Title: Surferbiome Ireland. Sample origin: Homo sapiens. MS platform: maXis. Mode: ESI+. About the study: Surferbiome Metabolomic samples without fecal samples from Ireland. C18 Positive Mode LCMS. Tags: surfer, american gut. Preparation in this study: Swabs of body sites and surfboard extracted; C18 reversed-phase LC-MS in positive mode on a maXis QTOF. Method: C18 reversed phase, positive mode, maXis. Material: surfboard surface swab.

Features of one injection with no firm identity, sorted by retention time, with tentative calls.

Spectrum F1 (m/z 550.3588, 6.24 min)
[(388.3074, 100) <C21H42NO5+>,(149.0600, 72) <C9H9O2+>,(163.0759, 26) <C10H11O2+>,(106.0488, 25),(389.3102, 25),(337.1039, 21),(193.0843, 21),(547.3698, 15),(133.0847, 15),(333.7101, 14),(389.3450, 14),(342.3055, 13),(547.4695, 13),(227.1302, 12) <C15H17NO+•>,(548.3655, 11),(253.2260, 11),(194.0901, 11),(99.0797, 10) <C6H11O+>]
Call: Tentative composition C27H52NO10+. This scan alone may not settle the call.

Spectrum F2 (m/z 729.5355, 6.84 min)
[(729.5363, 100) <C37H77O13+ (precursor)>,(133.0863, 57) <C6H13O3+>,(177.1114, 49) <C8H17O4+>,(89.0580, 19),(315.2936, 17),(445.2334, 17),(117.0908, 16) <C6H13O2+>,(265.1637, 15) <C12H25O6+>,(271.2625, 15) <C17H35O2+>,(221.1382, 13) <C10H21O5+>,(85.1045, 12),(727.4527, 11),(547.3343, 11) <C24H51O13+>,(161.1166, 10) <C8H17O3+>,(441.2772, 9),(141.1640, 9) <C10H21+>,(726.4603, 8),(316.2914, 8)]
Call: Tentative composition C37H77O13+.
Candidates for C37H76O13 [M+H]+, with the chance of each: CCCCCCCCCCCCCOCCOCCOCCOCCOCCOCCOCCOCCOCCOCCOCCOCCO (0.19); something else (0.81)

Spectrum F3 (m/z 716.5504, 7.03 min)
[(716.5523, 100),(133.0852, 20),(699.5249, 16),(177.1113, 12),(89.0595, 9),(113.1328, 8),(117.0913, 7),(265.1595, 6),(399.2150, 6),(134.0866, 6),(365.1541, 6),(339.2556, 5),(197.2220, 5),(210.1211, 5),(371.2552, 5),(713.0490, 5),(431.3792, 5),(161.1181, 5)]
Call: Tentative composition C36H78NO12+. The call may need more than this one scan.

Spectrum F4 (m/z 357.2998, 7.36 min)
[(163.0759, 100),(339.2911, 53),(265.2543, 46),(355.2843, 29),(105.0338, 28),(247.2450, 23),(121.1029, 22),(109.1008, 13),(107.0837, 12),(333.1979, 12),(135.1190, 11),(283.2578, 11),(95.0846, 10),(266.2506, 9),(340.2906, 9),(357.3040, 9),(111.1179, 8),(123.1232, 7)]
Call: The ion is C21H41O4+.

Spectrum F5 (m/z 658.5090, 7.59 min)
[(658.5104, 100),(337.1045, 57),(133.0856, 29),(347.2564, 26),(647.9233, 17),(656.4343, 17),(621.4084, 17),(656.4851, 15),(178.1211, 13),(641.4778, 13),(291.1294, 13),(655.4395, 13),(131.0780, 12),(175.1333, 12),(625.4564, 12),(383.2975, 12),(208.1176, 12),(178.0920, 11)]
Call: Tentative composition C33H72NO11+. The call may need more than this one scan.

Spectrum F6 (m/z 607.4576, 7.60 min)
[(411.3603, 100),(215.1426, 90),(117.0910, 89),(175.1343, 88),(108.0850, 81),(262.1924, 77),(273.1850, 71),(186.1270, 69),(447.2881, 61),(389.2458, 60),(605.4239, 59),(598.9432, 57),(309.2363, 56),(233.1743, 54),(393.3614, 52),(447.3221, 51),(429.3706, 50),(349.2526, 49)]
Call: Tentative composition C36H63O7+. Much of the strong signal is not assigned to this ion.

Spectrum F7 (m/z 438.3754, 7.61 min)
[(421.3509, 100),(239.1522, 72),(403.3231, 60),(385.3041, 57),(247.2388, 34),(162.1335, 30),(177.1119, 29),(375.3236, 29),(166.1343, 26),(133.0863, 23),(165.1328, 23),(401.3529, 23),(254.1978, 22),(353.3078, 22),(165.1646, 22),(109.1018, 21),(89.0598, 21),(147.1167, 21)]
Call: Low-mass fragments fit 165.1646 C12H21+, 147.1167 C11H15+, 133.0863 C6H13O3+, 109.1018 C8H13+, 89.0598 C4H9O2+. Commonly read as 133.0863 (polyethylene glycol unit), 89.0598 (polyethylene glycol unit), though other structures fit. No formula scored well. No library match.

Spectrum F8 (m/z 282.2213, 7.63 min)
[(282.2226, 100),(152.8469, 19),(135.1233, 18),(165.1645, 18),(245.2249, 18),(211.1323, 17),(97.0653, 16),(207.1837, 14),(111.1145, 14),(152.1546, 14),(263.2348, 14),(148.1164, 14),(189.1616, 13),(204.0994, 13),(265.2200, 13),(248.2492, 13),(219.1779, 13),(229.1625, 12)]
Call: Tentative composition C20H28N+. This scan alone may not settle the call. Much of the strong signal is not assigned to this ion.
